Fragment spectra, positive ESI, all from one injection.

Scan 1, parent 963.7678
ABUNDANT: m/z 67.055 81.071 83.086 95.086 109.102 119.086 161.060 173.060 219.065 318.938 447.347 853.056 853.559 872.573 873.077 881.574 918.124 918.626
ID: By mass alone: 109.102 C8H13+, 95.086 C7H11+, 83.086 C6H11+, 81.071 C6H9+, 67.055 C5H7+. Collision energy 25.

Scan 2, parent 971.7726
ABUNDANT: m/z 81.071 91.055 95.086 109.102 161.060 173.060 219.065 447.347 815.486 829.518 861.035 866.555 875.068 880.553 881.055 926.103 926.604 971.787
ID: By mass alone: 109.102 C8H13+, 95.086 C7H11+, 91.055 C7H7+, 81.071 C6H9+. Collision energy 25.

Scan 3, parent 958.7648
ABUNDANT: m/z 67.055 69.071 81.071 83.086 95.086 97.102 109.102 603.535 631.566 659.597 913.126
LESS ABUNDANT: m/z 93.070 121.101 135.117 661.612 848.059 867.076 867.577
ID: By mass alone: 109.102 C8H13+, 97.102 C7H13+, 95.086 C7H11+, 93.070 C7H9+, 83.086 C6H11+, 81.071 C6H9+, 69.071 C5H9+, 67.055 C5H7+. Collision energy 25.

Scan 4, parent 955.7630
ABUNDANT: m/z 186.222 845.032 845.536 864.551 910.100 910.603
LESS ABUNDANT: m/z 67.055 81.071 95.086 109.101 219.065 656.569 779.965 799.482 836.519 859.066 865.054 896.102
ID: By mass alone: 109.101 C8H13+, 95.086 C7H11+, 81.071 C6H9+, 67.055 C5H7+. Collision energy 25.

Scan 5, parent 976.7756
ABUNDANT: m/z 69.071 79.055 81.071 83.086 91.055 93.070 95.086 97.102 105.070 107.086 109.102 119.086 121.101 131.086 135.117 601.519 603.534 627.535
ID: By mass alone: 109.102 C8H13+, 107.086 C8H11+, 105.070 C8H9+, 97.102 C7H13+, 95.086 C7H11+, 93.070 C7H9+, 91.055 C7H7+, 83.086 C6H11+, 81.071 C6H9+, 79.055 C6H7+, 69.071 C5H9+. Collision energy 25.

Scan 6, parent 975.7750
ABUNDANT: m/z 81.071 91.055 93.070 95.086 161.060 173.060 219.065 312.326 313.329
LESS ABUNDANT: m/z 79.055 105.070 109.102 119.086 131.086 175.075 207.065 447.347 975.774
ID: By mass alone: 109.102 C8H13+, 105.070 C8H9+, 95.086 C7H11+, 93.070 C7H9+, 91.055 C7H7+, 81.071 C6H9+, 79.055 C6H7+. Collision energy 25.

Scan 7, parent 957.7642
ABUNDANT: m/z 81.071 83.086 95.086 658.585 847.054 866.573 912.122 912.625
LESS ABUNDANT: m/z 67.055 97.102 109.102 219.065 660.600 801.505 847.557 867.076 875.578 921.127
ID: By mass alone: 109.102 C8H13+, 97.102 C7H13+, 95.086 C7H11+, 83.086 C6H11+, 81.071 C6H9+, 67.055 C5H7+. Collision energy 25.

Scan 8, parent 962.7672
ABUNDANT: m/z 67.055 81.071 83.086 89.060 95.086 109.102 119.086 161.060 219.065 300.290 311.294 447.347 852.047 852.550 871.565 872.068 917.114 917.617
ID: By mass alone: 109.102 C8H13+, 95.086 C7H11+, 89.060 C4H9O2+, 83.086 C6H11+, 81.071 C6H9+, 67.055 C5H7+. Collision energy 25.

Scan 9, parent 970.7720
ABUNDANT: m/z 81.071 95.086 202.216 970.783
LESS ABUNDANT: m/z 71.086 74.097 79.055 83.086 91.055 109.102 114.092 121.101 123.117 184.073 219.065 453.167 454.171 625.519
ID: By mass alone: 109.102 C8H13+, 95.086 C7H11+, 91.055 C7H7+, 83.086 C6H11+, 81.071 C6H9+, 79.055 C6H7+, 74.097 C4H12N+, 71.086 C5H11+. Collision energy 25.

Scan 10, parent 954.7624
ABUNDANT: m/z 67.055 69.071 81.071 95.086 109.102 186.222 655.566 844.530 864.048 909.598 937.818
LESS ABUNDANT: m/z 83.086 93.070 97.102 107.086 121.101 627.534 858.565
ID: By mass alone: 109.102 C8H13+, 107.086 C8H11+, 97.102 C7H13+, 95.086 C7H11+, 93.070 C7H9+, 83.086 C6H11+, 81.071 C6H9+, 69.071 C5H9+, 67.055 C5H7+. Collision energy 25.

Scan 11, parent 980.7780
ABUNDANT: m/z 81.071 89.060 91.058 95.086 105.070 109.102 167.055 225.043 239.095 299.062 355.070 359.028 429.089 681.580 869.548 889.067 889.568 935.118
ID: By mass alone: 109.102 C8H13+, 105.070 C8H9+, 95.086 C7H11+, 89.060 C4H9O2+, 81.071 C6H9+. Collision energy 25.

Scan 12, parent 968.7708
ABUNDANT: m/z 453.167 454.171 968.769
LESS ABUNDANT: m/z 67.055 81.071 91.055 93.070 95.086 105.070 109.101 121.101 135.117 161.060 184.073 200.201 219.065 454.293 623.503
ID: Tentative composition C63H102NO6+. The call may need more than this one scan. Collision energy 25.

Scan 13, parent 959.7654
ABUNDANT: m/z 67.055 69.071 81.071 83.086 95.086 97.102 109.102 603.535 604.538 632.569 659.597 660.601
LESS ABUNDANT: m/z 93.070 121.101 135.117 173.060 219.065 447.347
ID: By mass alone: 109.102 C8H13+, 97.102 C7H13+, 95.086 C7H11+, 93.070 C7H9+, 83.086 C6H11+, 81.071 C6H9+, 69.071 C5H9+, 67.055 C5H7+. Collision energy 25.

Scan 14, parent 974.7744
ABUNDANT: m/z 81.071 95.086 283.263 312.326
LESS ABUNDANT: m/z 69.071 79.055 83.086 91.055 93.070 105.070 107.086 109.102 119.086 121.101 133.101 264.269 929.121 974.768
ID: By mass alone: 109.102 C8H13+, 107.086 C8H11+, 105.070 C8H9+, 95.086 C7H11+, 93.070 C7H9+, 91.055 C7H7+, 83.086 C6H11+, 81.071 C6H9+, 79.055 C6H7+, 69.071 C5H9+. Collision energy 25.

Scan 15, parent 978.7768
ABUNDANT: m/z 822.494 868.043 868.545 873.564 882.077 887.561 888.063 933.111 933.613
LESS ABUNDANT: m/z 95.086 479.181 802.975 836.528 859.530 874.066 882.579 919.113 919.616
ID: By mass alone: 95.086 C7H11+. Collision energy 25.

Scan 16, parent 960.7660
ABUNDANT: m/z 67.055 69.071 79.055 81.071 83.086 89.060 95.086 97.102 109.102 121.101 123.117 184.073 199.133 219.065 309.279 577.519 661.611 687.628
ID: By mass alone: 109.102 C8H13+, 97.102 C7H13+, 95.086 C7H11+, 89.060 C4H9O2+, 83.086 C6H11+, 81.071 C6H9+, 79.055 C6H7+, 69.071 C5H9+, 67.055 C5H7+. Collision energy 25.

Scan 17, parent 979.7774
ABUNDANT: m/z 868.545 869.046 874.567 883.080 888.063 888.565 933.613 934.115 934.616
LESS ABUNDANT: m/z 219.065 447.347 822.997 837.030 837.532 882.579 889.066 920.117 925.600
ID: Unassigned. Collision energy 25.

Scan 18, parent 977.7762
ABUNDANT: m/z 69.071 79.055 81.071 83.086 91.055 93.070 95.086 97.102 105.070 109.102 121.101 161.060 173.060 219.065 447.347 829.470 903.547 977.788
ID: By mass alone: 109.102 C8H13+, 105.070 C8H9+, 97.102 C7H13+, 95.086 C7H11+, 93.070 C7H9+, 91.055 C7H7+, 83.086 C6H11+, 81.071 C6H9+, 79.055 C6H7+, 69.071 C5H9+. Collision energy 25.

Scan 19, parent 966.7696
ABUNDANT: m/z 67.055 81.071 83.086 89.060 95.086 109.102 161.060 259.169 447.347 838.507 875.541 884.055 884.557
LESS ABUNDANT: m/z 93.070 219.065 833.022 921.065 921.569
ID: By mass alone: 109.102 C8H13+, 95.086 C7H11+, 93.070 C7H9+, 89.060 C4H9O2+, 83.086 C6H11+, 81.071 C6H9+, 67.055 C5H7+. Collision energy 25.

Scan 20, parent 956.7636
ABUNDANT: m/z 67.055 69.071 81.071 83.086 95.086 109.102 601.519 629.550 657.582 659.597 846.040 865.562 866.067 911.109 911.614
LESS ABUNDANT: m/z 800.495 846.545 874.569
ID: By mass alone: 109.102 C8H13+, 95.086 C7H11+, 83.086 C6H11+, 81.071 C6H9+, 69.071 C5H9+, 67.055 C5H7+. Collision energy 25.

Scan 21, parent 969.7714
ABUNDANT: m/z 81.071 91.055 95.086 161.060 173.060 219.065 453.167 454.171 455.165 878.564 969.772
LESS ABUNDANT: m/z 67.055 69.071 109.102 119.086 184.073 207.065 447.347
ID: By mass alone: 119.086 C9H11+, 109.102 C8H13+, 95.086 C7H11+, 91.055 C7H7+, 81.071 C6H9+, 69.071 C5H9+, 67.055 C5H7+. Collision energy 25.

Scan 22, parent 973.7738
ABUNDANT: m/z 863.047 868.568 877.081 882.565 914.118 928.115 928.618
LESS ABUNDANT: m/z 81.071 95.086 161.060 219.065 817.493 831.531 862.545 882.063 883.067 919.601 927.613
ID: By mass alone: 95.086 C7H11+, 81.071 C6H9+. Collision energy 25.

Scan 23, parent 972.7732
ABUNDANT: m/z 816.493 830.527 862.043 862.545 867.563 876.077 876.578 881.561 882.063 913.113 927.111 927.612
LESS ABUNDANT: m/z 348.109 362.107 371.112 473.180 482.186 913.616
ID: Unknown. Collision energy 25.

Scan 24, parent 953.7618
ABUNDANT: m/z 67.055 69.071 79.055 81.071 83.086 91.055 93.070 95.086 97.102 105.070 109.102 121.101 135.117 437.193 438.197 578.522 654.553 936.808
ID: Tentative composition C61H102NaO6+. Collision energy 25.
Fragment ions: 67.055 = C5H7+; 69.071 = C5H9+; 79.055 = C6H7+; 81.071 = C6H9+; 83.086 = C6H11+; 91.055 = C7H7+; 93.070 = C7H9+; 95.086 = C7H11+; 97.102 = C7H13+; 105.070 = C8H9+; 109.102 = C8H13+; 121.101 = C9H13+; 135.117 = C10H15+

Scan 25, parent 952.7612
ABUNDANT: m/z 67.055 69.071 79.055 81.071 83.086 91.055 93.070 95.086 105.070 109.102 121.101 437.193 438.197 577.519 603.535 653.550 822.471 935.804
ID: By mass alone: 109.102 C8H13+, 105.070 C8H9+, 95.086 C7H11+, 93.070 C7H9+, 91.055 C7H7+, 83.086 C6H11+, 81.071 C6H9+, 79.055 C6H7+, 69.071 C5H9+, 67.055 C5H7+. Collision energy 25.

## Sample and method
Organism: Mus musculus
Acquired on: Thermo Q Exactive Plus Orbitrap
Treatment: vehicle (PBS)
Time: 12 weeks
Material: liver
Sample: condition: PBS; sample source: Liver; chromatography: None (Direct infusion)
Data set: Investigation of Hepatic Lipid Alterations Following and Nanoplastic-Ingestion
Accession: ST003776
